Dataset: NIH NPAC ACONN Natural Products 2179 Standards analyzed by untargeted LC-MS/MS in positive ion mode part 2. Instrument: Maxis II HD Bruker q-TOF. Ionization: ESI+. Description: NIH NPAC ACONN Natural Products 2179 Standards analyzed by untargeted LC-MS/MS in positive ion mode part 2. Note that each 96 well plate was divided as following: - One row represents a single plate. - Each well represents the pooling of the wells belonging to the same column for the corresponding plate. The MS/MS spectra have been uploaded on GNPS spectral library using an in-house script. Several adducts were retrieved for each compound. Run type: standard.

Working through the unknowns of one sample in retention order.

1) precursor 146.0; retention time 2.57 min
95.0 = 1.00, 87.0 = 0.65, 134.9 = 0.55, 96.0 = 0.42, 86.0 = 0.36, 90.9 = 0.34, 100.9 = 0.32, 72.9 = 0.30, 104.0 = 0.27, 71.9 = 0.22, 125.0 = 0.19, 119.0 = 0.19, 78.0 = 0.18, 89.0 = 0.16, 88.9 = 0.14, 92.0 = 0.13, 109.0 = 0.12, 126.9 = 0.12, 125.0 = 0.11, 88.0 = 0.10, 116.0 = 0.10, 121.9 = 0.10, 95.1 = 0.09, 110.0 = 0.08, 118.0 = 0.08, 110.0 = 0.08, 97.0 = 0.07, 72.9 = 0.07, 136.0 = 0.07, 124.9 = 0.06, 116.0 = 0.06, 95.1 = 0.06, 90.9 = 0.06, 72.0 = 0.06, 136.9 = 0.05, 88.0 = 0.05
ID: Reads as inorganic or metal-containing ion. A better scan would help confirm this.

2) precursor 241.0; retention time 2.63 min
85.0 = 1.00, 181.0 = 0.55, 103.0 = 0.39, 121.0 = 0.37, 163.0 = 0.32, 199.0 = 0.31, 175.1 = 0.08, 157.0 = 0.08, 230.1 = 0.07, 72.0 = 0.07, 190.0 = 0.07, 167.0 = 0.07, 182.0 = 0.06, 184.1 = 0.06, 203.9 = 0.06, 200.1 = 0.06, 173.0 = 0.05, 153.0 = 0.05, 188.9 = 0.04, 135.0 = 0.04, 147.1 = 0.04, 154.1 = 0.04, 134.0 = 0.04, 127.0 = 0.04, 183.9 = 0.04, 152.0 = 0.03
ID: Reads as inorganic or metal-containing ion.

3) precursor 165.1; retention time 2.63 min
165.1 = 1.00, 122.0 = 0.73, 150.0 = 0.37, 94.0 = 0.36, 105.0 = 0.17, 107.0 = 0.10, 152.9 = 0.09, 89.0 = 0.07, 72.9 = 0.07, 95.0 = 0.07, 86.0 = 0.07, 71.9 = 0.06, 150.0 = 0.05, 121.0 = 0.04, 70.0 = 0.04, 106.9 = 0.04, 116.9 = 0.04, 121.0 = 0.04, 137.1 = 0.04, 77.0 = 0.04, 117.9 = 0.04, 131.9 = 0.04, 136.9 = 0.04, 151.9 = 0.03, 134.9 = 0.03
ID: Ion formula probably C9H9O3+. A better scan would help confirm this.

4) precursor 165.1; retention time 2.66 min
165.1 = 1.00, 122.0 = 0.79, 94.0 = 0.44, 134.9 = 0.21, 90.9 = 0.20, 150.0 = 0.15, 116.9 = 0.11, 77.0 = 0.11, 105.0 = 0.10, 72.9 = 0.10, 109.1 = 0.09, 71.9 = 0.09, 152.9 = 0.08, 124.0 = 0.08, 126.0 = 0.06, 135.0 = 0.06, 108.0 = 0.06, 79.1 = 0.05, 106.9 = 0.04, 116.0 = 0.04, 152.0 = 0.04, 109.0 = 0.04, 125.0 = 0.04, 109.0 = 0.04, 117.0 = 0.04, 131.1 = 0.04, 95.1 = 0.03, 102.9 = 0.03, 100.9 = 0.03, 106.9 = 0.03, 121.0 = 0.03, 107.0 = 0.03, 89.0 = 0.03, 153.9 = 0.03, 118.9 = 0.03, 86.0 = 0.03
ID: Ion formula probably C9H9O3+.

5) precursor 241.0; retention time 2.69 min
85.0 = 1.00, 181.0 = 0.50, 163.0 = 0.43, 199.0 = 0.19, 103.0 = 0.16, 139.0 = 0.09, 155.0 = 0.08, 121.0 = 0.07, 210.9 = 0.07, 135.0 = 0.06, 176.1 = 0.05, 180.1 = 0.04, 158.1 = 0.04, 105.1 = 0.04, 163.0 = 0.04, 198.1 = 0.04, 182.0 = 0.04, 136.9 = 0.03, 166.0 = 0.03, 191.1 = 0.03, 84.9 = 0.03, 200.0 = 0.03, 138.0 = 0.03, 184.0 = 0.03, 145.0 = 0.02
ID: Reads as inorganic or metal-containing ion.

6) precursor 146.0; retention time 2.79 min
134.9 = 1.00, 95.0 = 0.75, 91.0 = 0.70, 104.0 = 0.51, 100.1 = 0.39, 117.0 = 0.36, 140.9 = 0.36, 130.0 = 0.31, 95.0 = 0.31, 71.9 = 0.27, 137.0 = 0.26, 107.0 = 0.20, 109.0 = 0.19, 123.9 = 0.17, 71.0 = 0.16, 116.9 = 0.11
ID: Reads as inorganic or metal-containing ion. A better scan would help confirm this.

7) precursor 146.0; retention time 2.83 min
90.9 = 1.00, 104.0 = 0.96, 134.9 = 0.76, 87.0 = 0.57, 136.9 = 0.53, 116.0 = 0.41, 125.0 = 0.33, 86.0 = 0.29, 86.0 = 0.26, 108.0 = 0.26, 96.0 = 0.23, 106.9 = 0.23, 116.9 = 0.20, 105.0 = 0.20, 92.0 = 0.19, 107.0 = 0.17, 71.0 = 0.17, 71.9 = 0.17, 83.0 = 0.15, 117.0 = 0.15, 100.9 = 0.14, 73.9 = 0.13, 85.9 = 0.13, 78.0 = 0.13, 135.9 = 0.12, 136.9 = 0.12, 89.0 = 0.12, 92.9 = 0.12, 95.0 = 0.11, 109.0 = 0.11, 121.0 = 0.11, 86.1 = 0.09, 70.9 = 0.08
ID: Reads as inorganic or metal-containing ion. A better scan would help confirm this.

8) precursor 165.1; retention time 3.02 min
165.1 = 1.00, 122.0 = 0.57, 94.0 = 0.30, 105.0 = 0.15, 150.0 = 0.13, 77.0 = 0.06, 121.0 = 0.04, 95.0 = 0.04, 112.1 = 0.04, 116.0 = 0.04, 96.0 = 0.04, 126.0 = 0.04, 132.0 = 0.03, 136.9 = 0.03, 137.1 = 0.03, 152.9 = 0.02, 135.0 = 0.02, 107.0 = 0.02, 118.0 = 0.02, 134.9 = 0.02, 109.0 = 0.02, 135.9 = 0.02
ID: Ion formula probably C9H9O3+.

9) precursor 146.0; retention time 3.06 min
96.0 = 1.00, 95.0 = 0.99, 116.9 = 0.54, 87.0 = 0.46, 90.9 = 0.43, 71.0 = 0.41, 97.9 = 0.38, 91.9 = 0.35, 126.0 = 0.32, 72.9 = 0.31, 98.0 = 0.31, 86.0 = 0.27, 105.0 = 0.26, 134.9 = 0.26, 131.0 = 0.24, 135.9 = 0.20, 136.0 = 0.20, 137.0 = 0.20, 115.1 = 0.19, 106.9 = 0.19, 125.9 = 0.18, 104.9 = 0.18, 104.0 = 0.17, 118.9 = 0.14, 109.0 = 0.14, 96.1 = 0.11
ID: Reads as inorganic or metal-containing ion. A better scan would help confirm this.

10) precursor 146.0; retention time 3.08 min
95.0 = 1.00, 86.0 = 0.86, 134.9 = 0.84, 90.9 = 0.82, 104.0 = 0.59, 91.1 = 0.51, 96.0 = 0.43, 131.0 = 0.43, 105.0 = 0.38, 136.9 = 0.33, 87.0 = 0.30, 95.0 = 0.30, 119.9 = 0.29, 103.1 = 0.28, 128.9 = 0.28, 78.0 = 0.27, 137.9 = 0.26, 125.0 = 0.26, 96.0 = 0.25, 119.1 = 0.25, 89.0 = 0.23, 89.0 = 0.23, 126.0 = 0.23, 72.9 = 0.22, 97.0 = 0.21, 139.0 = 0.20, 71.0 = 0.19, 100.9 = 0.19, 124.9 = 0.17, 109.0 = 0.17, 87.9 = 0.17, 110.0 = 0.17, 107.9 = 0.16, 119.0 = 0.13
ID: Reads as inorganic or metal-containing ion. A better scan would help confirm this.

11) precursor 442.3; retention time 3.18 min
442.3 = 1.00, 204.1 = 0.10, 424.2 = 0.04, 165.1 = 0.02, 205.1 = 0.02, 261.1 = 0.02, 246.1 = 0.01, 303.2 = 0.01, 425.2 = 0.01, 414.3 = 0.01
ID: Ion formula probably C24H37NNaO5+. Another ion of the same compound would help confirm this.

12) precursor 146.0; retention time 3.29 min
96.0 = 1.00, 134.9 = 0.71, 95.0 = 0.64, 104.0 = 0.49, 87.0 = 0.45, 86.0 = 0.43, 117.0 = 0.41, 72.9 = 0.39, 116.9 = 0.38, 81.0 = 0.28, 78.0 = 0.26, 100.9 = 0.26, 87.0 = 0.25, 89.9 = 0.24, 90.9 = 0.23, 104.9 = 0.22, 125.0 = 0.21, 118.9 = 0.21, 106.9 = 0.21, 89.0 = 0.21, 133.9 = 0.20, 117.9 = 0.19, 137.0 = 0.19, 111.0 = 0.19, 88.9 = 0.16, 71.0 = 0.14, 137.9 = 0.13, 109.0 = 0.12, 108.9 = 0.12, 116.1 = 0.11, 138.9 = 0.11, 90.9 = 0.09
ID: Reads as inorganic or metal-containing ion. A better scan would help confirm this.

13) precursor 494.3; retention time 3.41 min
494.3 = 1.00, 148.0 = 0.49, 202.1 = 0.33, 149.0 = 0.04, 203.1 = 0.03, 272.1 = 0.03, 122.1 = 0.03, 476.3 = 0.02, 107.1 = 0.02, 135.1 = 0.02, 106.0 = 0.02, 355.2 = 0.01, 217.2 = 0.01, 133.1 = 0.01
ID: Likely formula C30H39NO5 ([M+H]+, ion C30H40NO5+).
Structure candidates for C30H39NO5 [M+H]+, most likely first: CC12CCC3C(C)(CCC4C(C)(CO)C(O)CCC43C)C1Cc1c(cc(-c3cccnc3)oc1=O)O2 (in silico) (10%); none of these (90%)

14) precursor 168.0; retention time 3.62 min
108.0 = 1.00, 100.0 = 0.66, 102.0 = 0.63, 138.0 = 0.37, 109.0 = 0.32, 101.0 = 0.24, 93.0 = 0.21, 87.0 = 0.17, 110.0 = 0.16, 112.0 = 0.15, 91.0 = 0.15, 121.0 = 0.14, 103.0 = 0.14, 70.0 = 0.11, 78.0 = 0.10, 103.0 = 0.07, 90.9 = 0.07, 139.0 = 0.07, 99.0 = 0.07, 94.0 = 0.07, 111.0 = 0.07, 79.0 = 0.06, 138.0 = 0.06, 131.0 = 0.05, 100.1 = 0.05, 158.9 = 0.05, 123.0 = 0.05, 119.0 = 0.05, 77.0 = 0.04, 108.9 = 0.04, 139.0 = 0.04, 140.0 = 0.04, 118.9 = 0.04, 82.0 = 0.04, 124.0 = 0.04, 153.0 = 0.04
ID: Reads as magnesium adduct ion (MgC5H8N2OS+).

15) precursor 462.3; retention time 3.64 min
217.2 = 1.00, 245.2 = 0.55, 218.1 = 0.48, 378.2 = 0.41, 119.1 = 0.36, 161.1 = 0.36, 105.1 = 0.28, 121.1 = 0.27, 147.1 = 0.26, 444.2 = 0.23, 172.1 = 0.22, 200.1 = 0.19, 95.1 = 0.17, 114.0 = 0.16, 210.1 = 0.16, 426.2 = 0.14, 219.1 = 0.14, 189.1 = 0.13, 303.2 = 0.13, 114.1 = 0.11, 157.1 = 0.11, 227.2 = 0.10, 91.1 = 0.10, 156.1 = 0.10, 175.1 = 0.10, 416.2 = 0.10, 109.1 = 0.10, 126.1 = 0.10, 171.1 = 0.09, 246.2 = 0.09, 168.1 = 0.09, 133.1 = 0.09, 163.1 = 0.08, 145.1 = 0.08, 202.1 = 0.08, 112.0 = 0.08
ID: Ion formula probably C25H36NO7+.

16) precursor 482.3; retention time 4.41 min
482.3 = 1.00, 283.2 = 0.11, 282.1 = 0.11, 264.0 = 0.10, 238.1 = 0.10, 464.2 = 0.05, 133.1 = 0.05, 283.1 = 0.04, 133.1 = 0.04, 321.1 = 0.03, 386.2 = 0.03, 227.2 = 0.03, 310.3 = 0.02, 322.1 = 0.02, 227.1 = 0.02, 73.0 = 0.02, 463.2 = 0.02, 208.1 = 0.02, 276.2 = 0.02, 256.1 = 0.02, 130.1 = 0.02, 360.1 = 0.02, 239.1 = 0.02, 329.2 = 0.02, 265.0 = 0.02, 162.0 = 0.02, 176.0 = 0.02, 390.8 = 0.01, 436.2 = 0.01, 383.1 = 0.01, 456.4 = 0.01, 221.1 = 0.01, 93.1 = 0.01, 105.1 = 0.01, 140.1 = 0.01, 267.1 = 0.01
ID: The ion is C26H37NNaO6+. Another ion of the same compound would help confirm this.
